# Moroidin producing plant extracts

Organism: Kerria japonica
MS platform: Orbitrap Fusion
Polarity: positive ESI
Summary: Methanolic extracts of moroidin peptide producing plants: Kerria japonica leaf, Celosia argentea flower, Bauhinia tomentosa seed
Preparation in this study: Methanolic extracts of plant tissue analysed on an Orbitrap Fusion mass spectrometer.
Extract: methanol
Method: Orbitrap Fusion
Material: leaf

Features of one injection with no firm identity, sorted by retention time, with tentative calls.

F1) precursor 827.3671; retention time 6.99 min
> 109.0287 [7] "C6H5O2+"
> 109.1014 [3] "C8H13+"
> 127.0389 [2] "C6H7O3+"
> 169.0492 [5] "C8H9O4+"
> 191.0315 [26] "C8H8NaO4+"
> 209.1144 [2] "C10H18NaO3+"
> 246.0791 [1]
> 251.0531 [11] "C10H12NaO6+"
> 293.0629 [5] "C12H14NaO7+"
> 299.1234 [1]
> 315.0878 [4]
> 335.1439 [2] "C25H19O+"
> 347.2028 [1]
> 353.4339 [1]
> 377.1565 [2] "C18H26NaO7+"
> 395.1676 [5] "C18H28NaO8+"
> 413.1783 [11] "C18H30NaO9+"
> 437.1775 [18] "C20H30NaO9+"
> 455.1886 [22] "C20H32NaO10+"
> 827.3665 [100] "C38H60NaO18+ precursor"
Interpretation: Likely formula C38H60O18 ([M+Na]+, ion C38H60NaO18+). Confidence 0.86.

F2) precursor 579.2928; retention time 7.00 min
> 67.0549 [7] "C5H7+"
> 69.0707 [4]
> 81.0705 [16] "C6H9+"
> 83.0861 [5] "C6H11+"
> 93.0704 [4] "C7H9+"
> 95.0860 [17] "C7H11+"
> 97.1015 [3]
> 98.9846 [14] "H4O4P+"
> 107.0860 [4]
> 109.0289 [5] "C6H5O2+"
> 109.1015 [12] "C8H13+"
> 121.1014 [8] "C9H13+"
> 123.1171 [7] "C9H15+"
> 133.1013 [4] "C10H13+"
> 135.1168 [5] "C10H15+"
> 137.1328 [4] "C10H17+"
> 147.1166 [5] "C11H15+"
> 149.1326 [6] "C11H17+"
> 151.1481 [5] "C11H19+"
> 155.0104 [100] "C3H8O5P+"
> 161.1328 [5] "C12H17+"
> 163.1479 [5] "C12H19+"
> 175.1481 [5] "C13H19+"
> 245.2265 [16] "C18H29+"
> 263.2369 [31] "C18H31O+"
> 317.0634 [12] "C9H18O10P+"
> 337.2736 [69] "C21H37O3+"
> 353.2675 [5]
Interpretation: Ion formula probably C27H48O11P+. Class: Glycerophospholipids. Confidence 0.81.

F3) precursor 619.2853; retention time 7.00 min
> 67.0551 [2]
> 81.0702 [3]
> 83.0859 [2]
> 93.0701 [2]
> 95.0859 [4] "C7H11+"
> 107.0861 [2]
> 120.9663 [3]
> 126.0747 [2]
> 176.9923 [8] "C3H7NaO5P+"
> 183.8674 [2]
> 203.0525 [13] "C6H12NaO6+"
> 265.0081 [27] "C6H11NaO8P+"
> 283.0188 [76] "C6H13NaO9P+"
> 337.2738 [37] "C21H37O3+"
> 357.0563 [5] "C9H19NaO11P+"
> 377.2648 [11]
> 439.2221 [82] "C21H37NaO6P+"
> 457.2298 [14]
> 601.2733 [7]
> 619.2849 [100] "C27H49NaO12P+ precursor"
Interpretation: A weak lead: LPI 18:2, C27H49O12P, [M+Na]+. Confidence 0.63.

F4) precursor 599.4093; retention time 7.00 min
> 81.0703 [16] "C6H9+"
> 83.0859 [12] "C6H11+"
> 93.0703 [12] "C7H9+"
> 95.0859 [23] "C7H11+"
> 107.0860 [23] "C8H11+"
> 109.1014 [13] "C8H13+"
> 119.0855 [13] "C9H11+"
> 121.1014 [23] "C9H13+"
> 133.1012 [13] "C10H13+"
> 135.1163 [11] "C10H15+"
> 143.0853 [16] "C11H11+"
> 145.1011 [15] "C11H13+"
> 155.0099 [26]
> 157.1013 [15] "C12H13+"
> 165.0910 [20] "C10H13O2+"
> 167.1069 [20] "C10H15O2+"
> 171.1165 [16] "C13H15+"
> 197.1322 [12] "C15H17+"
> 203.1422 [10]
> 207.1374 [10] "C13H19O2+"
> 221.1533 [46] "C14H21O2+"
> 233.1532 [22] "C15H21O2+"
> 281.1897 [12] "C20H25O+"
> 337.2731 [53] "C21H37O3+"
> 338.2762 [36]
> 339.2833 [100]
> 507.3468 [52] "C33H47O4+"
> 599.4093 [73] "C40H55O4+ precursor"
Interpretation: Ion formula probably C40H55O4+. The call may need more than this one scan. Confidence 0.78.

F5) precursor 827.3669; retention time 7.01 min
> 109.0288 [4] "C6H5O2+"
> 109.1015 [4] "C8H13+"
> 169.0488 [5] "C8H9O4+"
> 191.0316 [25] "C8H8NaO4+"
> 209.1137 [2]
> 221.9698 [1]
> 233.1795 [1]
> 251.0529 [9] "C10H12NaO6+"
> 293.0636 [4] "C12H14NaO7+"
> 315.0865 [4] "C17H15O6+"
> 353.3396 [1]
> 395.1675 [5] "C18H28NaO8+"
> 412.2962 [1]
> 413.1774 [11] "C18H30NaO9+"
> 437.1793 [18] "C20H30NaO9+"
> 455.1892 [20] "C20H32NaO10+"
> 650.9520 [1]
> 683.2541 [2] "C30H44NaO16+"
> 827.3668 [100] "C38H60NaO18+ precursor"
Interpretation: Likely formula C38H60O18 ([M+Na]+, ion C38H60NaO18+). Confidence 0.87.

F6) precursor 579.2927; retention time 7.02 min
> 67.0549 [8] "C5H7+"
> 69.0707 [4] "C5H9+"
> 81.0705 [15] "C6H9+"
> 83.0861 [7] "C6H11+"
> 93.0704 [4] "C7H9+"
> 95.0860 [18] "C7H11+"
> 97.1016 [4]
> 98.9846 [14] "H4O4P+"
> 107.0856 [4] "C8H11+"
> 109.0287 [4] "C6H5O2+"
> 109.1014 [12] "C8H13+"
> 121.1014 [8] "C9H13+"
> 123.1169 [7] "C9H15+"
> 135.1169 [5] "C10H15+"
> 137.1326 [5] "C10H17+"
> 147.1165 [4] "C11H15+"
> 149.1324 [5] "C11H17+"
> 151.1479 [5] "C11H19+"
> 155.0104 [100] "C3H8O5P+"
> 161.1326 [5] "C12H17+"
> 163.1479 [5] "C12H19+"
> 175.1480 [4] "C13H19+"
> 245.2264 [15] "C18H29+"
> 263.2370 [32] "C18H31O+"
> 317.0630 [12] "C9H18O10P+"
> 337.2736 [69] "C21H37O3+"
> 353.2669 [5]
> 425.2896 [4]
Interpretation: Ion formula probably C27H48O11P+. Class: Glycerophospholipids. Confidence 0.81.

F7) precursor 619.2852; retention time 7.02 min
> 61.9917 [2]
> 81.0702 [2]
> 83.0859 [2]
> 95.0858 [2]
> 107.0857 [2]
> 109.1015 [2]
> 120.9665 [3]
> 176.9924 [11] "C3H7NaO5P+"
> 203.0527 [10] "C6H12NaO6+"
> 265.0089 [24] "C6H11NaO8P+"
> 283.0190 [71] "C6H13NaO9P+"
> 324.0446 [2]
> 337.2733 [30] "C21H37O3+"
> 337.3113 [3]
> 357.0535 [6]
> 377.2666 [9] "C21H38NaO4+"
> 439.2220 [79] "C21H37NaO6P+"
> 457.2320 [16] "C21H39NaO7P+"
> 601.2753 [5] "C27H47NaO11P+"
> 619.2858 [100] "C27H49NaO12P+ precursor"
Interpretation: A weak lead: LPI 18:2, C27H49O12P, [M+Na]+. Confidence 0.63.

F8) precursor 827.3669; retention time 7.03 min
> 60.9540 [1]
> 101.9324 [1]
> 109.0287 [4] "C6H5O2+"
> 109.1016 [4] "C8H13+"
> 127.0395 [2] "C6H7O3+"
> 169.0502 [6] "C8H9O4+"
> 191.0314 [24] "C8H8NaO4+"
> 209.1158 [2] "C10H18NaO3+"
> 251.0523 [9] "C10H12NaO6+"
> 293.0637 [4] "C12H14NaO7+"
> 295.1514 [2] "C14H24NaO5+"
> 315.0868 [4] "C17H15O6+"
> 335.1471 [1] "C16H24NaO6+"
> 365.8623 [1]
> 377.1577 [2] "C18H26NaO7+"
> 395.1698 [6] "C20H27O8+"
> 413.1773 [12]
> 437.1786 [16] "C20H30NaO9+"
> 455.1883 [20] "C20H32NaO10+"
> 475.8724 [1]
> 527.0190 [1]
> 827.3665 [100] "C38H60NaO18+ precursor"
Interpretation: Likely formula C38H60O18 ([M+Na]+, ion C38H60NaO18+). Confidence 0.86.

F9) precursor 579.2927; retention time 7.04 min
> 67.0549 [9] "C5H7+"
> 69.0706 [4] "C5H9+"
> 81.0705 [16] "C6H9+"
> 83.0859 [5] "C6H11+"
> 93.0704 [5] "C7H9+"
> 95.0860 [16] "C7H11+"
> 98.9846 [15] "H4O4P+"
> 107.0860 [5] "C8H11+"
> 109.0286 [5] "C6H5O2+"
> 109.1015 [13] "C8H13+"
> 121.1015 [8] "C9H13+"
> 123.1168 [8] "C9H15+"
> 133.1014 [4] "C10H13+"
> 135.1170 [4] "C10H15+"
> 137.1325 [5] "C10H17+"
> 147.1167 [4] "C11H15+"
> 149.1326 [7] "C11H17+"
> 151.1479 [5] "C11H19+"
> 155.0104 [100] "C3H8O5P+"
> 161.1324 [5] "C12H17+"
> 163.1479 [5] "C12H19+"
> 175.1479 [4] "C13H19+"
> 245.2263 [15] "C18H29+"
> 263.2368 [33] "C18H31O+"
> 317.0634 [12] "C9H18O10P+"
> 337.2735 [71] "C21H37O3+"
> 353.2668 [7]
> 425.2905 [4]
Interpretation: Ion formula probably C27H48O11P+. Class: Glycerophospholipids. Confidence 0.81.

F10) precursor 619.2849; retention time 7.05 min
> 67.0547 [3]
> 80.9038 [2]
> 81.0703 [6] "C6H9+"
> 82.8658 [2]
> 95.0856 [4] "C7H11+"
> 108.0956 [2]
> 109.1012 [3] "C8H13+"
> 117.0427 [2]
> 124.0152 [2]
> 176.9923 [15] "C3H7NaO5P+"
> 191.1064 [5] "C12H15O2+"
> 203.0522 [12] "C6H12NaO6+"
> 265.0082 [29] "C6H11NaO8P+"
> 283.0189 [79] "C6H13NaO9P+"
> 337.2735 [36] "C21H37O3+"
> 339.3129 [3]
> 339.3443 [3]
> 355.2946 [2]
> 357.0536 [8]
> 377.2661 [12] "C21H38NaO4+"
> 427.2171 [3]
> 439.2217 [78] "C21H37NaO6P+"
> 457.2321 [16] "C21H39NaO7P+"
> 498.9741 [3]
> 533.3062 [3]
> 601.2747 [7] "C27H47NaO11P+"
> 619.2846 [100] "C27H49NaO12P+ precursor"
Interpretation: A weak lead: LPI 18:2, C27H49O12P, [M+Na]+. Confidence 0.63.

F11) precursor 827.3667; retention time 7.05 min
> 94.0605 [1]
> 109.0287 [4] "C6H5O2+"
> 109.1017 [4] "C8H13+"
> 120.8603 [1]
> 127.0394 [2] "C6H7O3+"
> 169.0493 [4] "C8H9O4+"
> 191.0316 [23] "C8H8NaO4+"
> 209.1150 [3] "C10H18NaO3+"
> 251.0517 [10]
> 293.0630 [4] "C12H14NaO7+"
> 315.0854 [3]
> 335.1485 [2] "C18H23O6+"
> 377.1539 [2] "C27H21O2+"
> 395.1663 [6]
> 413.1785 [11] "C18H30NaO9+"
> 437.1787 [16] "C20H30NaO9+"
> 455.1888 [25] "C20H32NaO10+"
> 683.2535 [2] "C30H44NaO16+"
> 778.9784 [2]
> 813.4158 [1]
> 827.3668 [100] "C38H60NaO18+ precursor"
Interpretation: Likely formula C38H60O18 ([M+Na]+, ion C38H60NaO18+). Confidence 0.87.

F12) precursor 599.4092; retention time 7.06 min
> 81.0704 [21] "C6H9+"
> 83.0860 [15] "C6H11+"
> 95.0861 [22] "C7H11+"
> 107.0861 [21] "C8H11+"
> 109.1015 [18] "C8H13+"
> 119.0857 [25] "C9H11+"
> 121.1013 [39] "C9H13+"
> 133.1011 [19] "C10H13+"
> 145.1010 [15] "C11H13+"
> 155.0102 [26]
> 157.1011 [25] "C12H13+"
> 159.1169 [17] "C12H15+"
> 161.0962 [15] "C11H13O+"
> 165.0912 [30] "C10H13O2+"
> 167.1068 [31] "C10H15O2+"
> 171.1171 [23] "C13H15+"
> 183.1168 [15] "C14H15+"
> 197.1322 [14] "C15H17+"
> 209.1325 [18] "C16H17+"
> 221.1534 [73] "C14H21O2+"
> 233.1532 [30] "C15H21O2+"
> 281.1897 [21] "C20H25O+"
> 299.2001 [15] "C20H27O2+"
> 337.2735 [42] "C21H37O3+"
> 338.2771 [32]
> 339.2842 [82]
> 507.3466 [70] "C33H47O4+"
> 599.4109 [100] "C40H55O4+ precursor"
Interpretation: Ion formula probably C40H55O4+. The call may need more than this one scan. Confidence 0.77.

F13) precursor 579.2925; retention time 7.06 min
> 67.0549 [7] "C5H7+"
> 81.0339 [4]
> 81.0705 [17] "C6H9+"
> 83.0862 [4] "C6H11+"
> 93.0702 [4]
> 95.0860 [17] "C7H11+"
> 98.9846 [14] "H4O4P+"
> 107.0860 [4]
> 109.0288 [5] "C6H5O2+"
> 109.1015 [14] "C8H13+"
> 121.1012 [9] "C9H13+"
> 123.1170 [8] "C9H15+"
> 133.1011 [5] "C10H13+"
> 135.1170 [7] "C10H15+"
> 137.1325 [4] "C10H17+"
> 147.1166 [5] "C11H15+"
> 149.1329 [5] "C11H17+"
> 151.1482 [4] "C11H19+"
> 155.0104 [100] "C3H8O5P+"
> 161.1326 [5] "C12H17+"
> 163.1480 [5] "C12H19+"
> 175.1479 [4] "C13H19+"
> 245.2263 [17] "C18H29+"
> 261.2211 [4]
> 263.2369 [32] "C18H31O+"
> 317.0631 [12] "C9H18O10P+"
> 337.2735 [69] "C21H37O3+"
> 353.2667 [7]
Interpretation: Ion formula probably C27H48O11P+. Class: Glycerophospholipids. Confidence 0.81.

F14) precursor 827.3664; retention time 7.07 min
> 62.0445 [1]
> 109.0288 [4] "C6H5O2+"
> 109.1014 [5] "C8H13+"
> 127.0387 [1] "C6H7O3+"
> 169.0492 [5] "C8H9O4+"
> 191.0314 [27] "C8H8NaO4+"
> 209.1142 [2] "C10H18NaO3+"
> 251.0530 [9] "C10H12NaO6+"
> 253.2237 [2]
> 293.0636 [5] "C12H14NaO7+"
> 315.0865 [4] "C17H15O6+"
> 377.1598 [2] "C20H25O7+"
> 395.1667 [6]
> 400.8581 [2]
> 413.1767 [13]
> 437.1789 [19] "C20H30NaO9+"
> 455.1886 [28] "C20H32NaO10+"
> 827.3669 [100] "C38H60NaO18+ precursor"
Interpretation: Likely formula C38H60O18 ([M+Na]+, ion C38H60NaO18+). Confidence 0.87.

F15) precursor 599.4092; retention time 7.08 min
> 83.0860 [14] "C6H11+"
> 95.0861 [20] "C7H11+"
> 107.0859 [24] "C8H11+"
> 109.1013 [17] "C8H13+"
> 119.0859 [22] "C9H11+"
> 121.1012 [34] "C9H13+"
> 133.1013 [25] "C10H13+"
> 135.1170 [11] "C10H15+"
> 143.0854 [11] "C11H11+"
> 145.1009 [11] "C11H13+"
> 151.0755 [12] "C9H11O2+"
> 155.0103 [17]
> 157.1010 [15] "C12H13+"
> 159.1166 [13] "C12H15+"
> 165.0912 [22] "C10H13O2+"
> 167.1068 [26] "C10H15O2+"
> 171.1170 [13] "C13H15+"
> 197.1323 [17] "C15H17+"
> 203.1426 [14] "C14H19O+"
> 209.1323 [13] "C16H17+"
> 221.1534 [67] "C14H21O2+"
> 233.1531 [23] "C15H21O2+"
> 281.1899 [16] "C20H25O+"
> 337.2733 [30] "C21H37O3+"
> 338.2767 [27]
> 339.2848 [66]
> 507.3477 [81] "C33H47O4+"
> 599.4096 [100] "C40H55O4+ precursor"
Interpretation: Ion formula probably C40H55O4+. The call may need more than this one scan. Confidence 0.77.

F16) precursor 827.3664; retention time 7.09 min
> 60.9715 [1]
> 89.9882 [1]
> 109.0288 [4] "C6H5O2+"
> 109.1014 [5] "C8H13+"
> 169.0497 [7] "C8H9O4+"
> 191.0314 [27] "C8H8NaO4+"
> 195.7747 [1]
> 196.0450 [1]
> 209.1148 [2] "C10H18NaO3+"
> 251.0529 [10] "C10H12NaO6+"
> 293.0633 [5] "C12H14NaO7+"
> 315.0870 [3] "C17H15O6+"
> 364.7748 [1]
> 377.1582 [2] "C18H26NaO7+"
> 395.1673 [5] "C18H28NaO8+"
> 413.1774 [9]
> 437.1783 [18] "C20H30NaO9+"
> 455.1881 [26] "C20H32NaO10+"
> 493.3479 [1] "C36H45O+"
> 647.5447 [1]
> 727.9000 [2]
> 827.3670 [100] "C38H60NaO18+ precursor"
Interpretation: Likely formula C38H60O18 ([M+Na]+, ion C38H60NaO18+). Confidence 0.86.

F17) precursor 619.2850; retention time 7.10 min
> 64.8868 [3]
> 67.0548 [4] "C5H7+"
> 69.9857 [3]
> 81.0702 [3]
> 95.0861 [4] "C7H11+"
> 119.0853 [4] "C9H11+"
> 121.1015 [4] "C9H13+"
> 176.9922 [13] "C3H7NaO5P+"
> 195.0046 [5]
> 203.0524 [15] "C6H12NaO6+"
> 243.0645 [4] "C14H11O4+"
> 265.0083 [43] "C6H11NaO8P+"
> 283.0188 [87] "C6H13NaO9P+"
> 337.2737 [40] "C21H37O3+"
> 339.2858 [8]
> 339.3178 [5]
> 357.0519 [6]
> 377.2651 [16]
> 439.2215 [89] "C21H37NaO6P+"
> 457.2313 [14]
> 591.0204 [4]
> 591.1262 [4]
> 601.2766 [6] "C27H47NaO11P+"
> 619.2852 [100] "C27H49NaO12P+ precursor"
Interpretation: A weak lead: LPI 18:2, C27H49O12P, [M+Na]+. Confidence 0.63.

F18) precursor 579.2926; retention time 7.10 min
> 67.0550 [7] "C5H7+"
> 81.0704 [18] "C6H9+"
> 83.0861 [4]
> 93.0703 [4] "C7H9+"
> 95.0860 [19] "C7H11+"
> 98.9846 [12] "H4O4P+"
> 107.0859 [4] "C8H11+"
> 109.0286 [6] "C6H5O2+"
> 109.1015 [14] "C8H13+"
> 121.1015 [9] "C9H13+"
> 123.1170 [8] "C9H15+"
> 133.1012 [4]
> 135.1169 [7] "C10H15+"
> 137.1324 [4] "C10H17+"
> 147.1165 [5] "C11H15+"
> 149.1325 [6] "C11H17+"
> 151.1480 [5] "C11H19+"
> 155.0104 [100] "C3H8O5P+"
> 161.1324 [6] "C12H17+"
> 163.1482 [5] "C12H19+"
> 243.0262 [4] "C6H12O8P+"
> 245.2263 [18] "C18H29+"
> 261.2210 [6] "C18H29O+"
> 263.2368 [32] "C18H31O+"
> 317.0631 [13] "C9H18O10P+"
> 337.2736 [79] "C21H37O3+"
> 353.2666 [11]
> 425.2887 [4]
Interpretation: Ion formula probably C27H48O11P+. Class: Glycerophospholipids. Confidence 0.81.

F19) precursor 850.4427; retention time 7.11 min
> 69.9729 [5]
> 83.0264 [6]
> 109.0287 [34] "C6H5O2+"
> 109.1015 [23] "C8H13+"
> 127.0389 [13] "C6H7O3+"
> 151.8321 [6]
> 169.0495 [100] "C8H9O4+"
> 211.0602 [10] "C10H11O5+"
> 234.8963 [6]
> 295.1543 [32] "C16H23O5+"
> 404.1155 [6]
> 831.9420 [8]
Interpretation: Likely formula C40H64O18 ([M+NH4]+, ion C40H68NO18+). Confidence 0.87.
